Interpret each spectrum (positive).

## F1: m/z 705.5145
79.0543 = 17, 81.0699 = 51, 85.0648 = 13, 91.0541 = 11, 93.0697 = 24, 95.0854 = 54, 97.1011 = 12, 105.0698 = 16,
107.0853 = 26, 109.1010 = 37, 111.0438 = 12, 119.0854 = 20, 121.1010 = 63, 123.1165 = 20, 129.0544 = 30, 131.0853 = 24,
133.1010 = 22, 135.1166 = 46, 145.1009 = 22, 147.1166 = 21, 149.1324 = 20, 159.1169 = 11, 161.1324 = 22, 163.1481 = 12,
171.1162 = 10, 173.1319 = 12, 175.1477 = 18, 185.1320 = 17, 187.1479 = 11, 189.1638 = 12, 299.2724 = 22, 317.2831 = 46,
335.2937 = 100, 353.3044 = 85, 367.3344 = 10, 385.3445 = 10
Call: Tentative formulas, best first: C38H73O11+, score 0.80. If right, neutral C38H72O11, [M+H]+. Assuming C38H73O11+: assigned ions: 385.3445 C27H45O+, 367.3344 C27H43+, 353.3044 C22H41O3+, 335.2937 C22H39O2+, 317.2831 C22H37O+, 299.2724 C22H35+, 189.1638 C14H21+, 187.1479 C14H19+, 185.1320 C14H17+, 175.1477 C13H19+, 173.1319 C13H17+, 171.1162 C13H15+, 163.1481 C12H19+, 161.1324 C12H17+, 149.1324 C11H17+, 147.1166 C11H15+, 135.1166 C10H15+, 131.0853 C10H11+, 129.0544 C6H9O3+, 123.1165 C9H15+, 119.0854 C9H11+, 111.0438 C6H7O2+, 109.1010 C8H13+, 107.0853 C8H11+, 105.0698 C8H9+, 97.1011 C7H13+, 95.0854 C7H11+, 93.0697 C7H9+, 91.0541 C7H7+, 85.0648 C5H9O+, 81.0699 C6H9+, 79.0543 C6H7+. Retention 431 s.

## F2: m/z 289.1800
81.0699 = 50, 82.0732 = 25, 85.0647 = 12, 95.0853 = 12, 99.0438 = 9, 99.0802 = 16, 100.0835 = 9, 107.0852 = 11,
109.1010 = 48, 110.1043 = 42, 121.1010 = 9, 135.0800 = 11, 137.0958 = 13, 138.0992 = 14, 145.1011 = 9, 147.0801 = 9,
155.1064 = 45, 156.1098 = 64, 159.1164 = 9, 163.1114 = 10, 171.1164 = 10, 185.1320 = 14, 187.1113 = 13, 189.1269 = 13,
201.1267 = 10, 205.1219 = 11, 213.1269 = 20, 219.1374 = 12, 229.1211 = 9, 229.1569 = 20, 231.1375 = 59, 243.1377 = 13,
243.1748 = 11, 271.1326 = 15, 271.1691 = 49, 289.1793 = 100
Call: Ion formula C18H25O3+; adduct and structure open. This scan alone may not settle the call. Retention 430 s.
Annotated peaks: 289.1793: C18H25O3+ precursor; 271.1691: C18H23O2+; 243.1377: C16H19O2+; 231.1375: C15H19O2+; 229.1211: C15H17O2+; 219.1374: C14H19O2+; 213.1269: C15H17O+; 205.1219: C13H17O2+; 201.1267: C14H17O+; 189.1269: C13H17O+; 187.1113: C13H15O+; 185.1320: C14H17+; 171.1164: C13H15+; 163.1114: C11H15O+; 155.1064: C9H15O2+; 147.0801: C10H11O+; 137.0958: C9H13O+; 135.0800: C9H11O+; 109.1010: C8H13+; 107.0852: C8H11+; 99.0802: C6H11O+; 99.0438: C5H7O2+; 95.0853: C7H11+; 85.0647: C5H9O+; 81.0699: C6H9+

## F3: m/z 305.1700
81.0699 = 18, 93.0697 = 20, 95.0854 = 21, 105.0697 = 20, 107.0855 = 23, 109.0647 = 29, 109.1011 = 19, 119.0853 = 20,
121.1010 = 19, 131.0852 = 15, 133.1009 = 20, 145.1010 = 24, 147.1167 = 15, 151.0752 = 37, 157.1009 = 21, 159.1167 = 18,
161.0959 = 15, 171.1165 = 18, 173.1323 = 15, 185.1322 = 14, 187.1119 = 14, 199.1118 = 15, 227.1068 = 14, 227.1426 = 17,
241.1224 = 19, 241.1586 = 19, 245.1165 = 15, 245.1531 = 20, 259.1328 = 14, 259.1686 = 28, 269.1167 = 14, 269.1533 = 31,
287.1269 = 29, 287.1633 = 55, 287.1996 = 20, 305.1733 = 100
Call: Fragments with one fitting formula: 147.1167 C11H15+, 109.1011 C8H13+, 109.0647 C7H9O+, 107.0855 C8H11+, 105.0697 C8H9+, 95.0854 C7H11+, 93.0697 C7H9+, 81.0699 C6H9+. Retention 430 s.
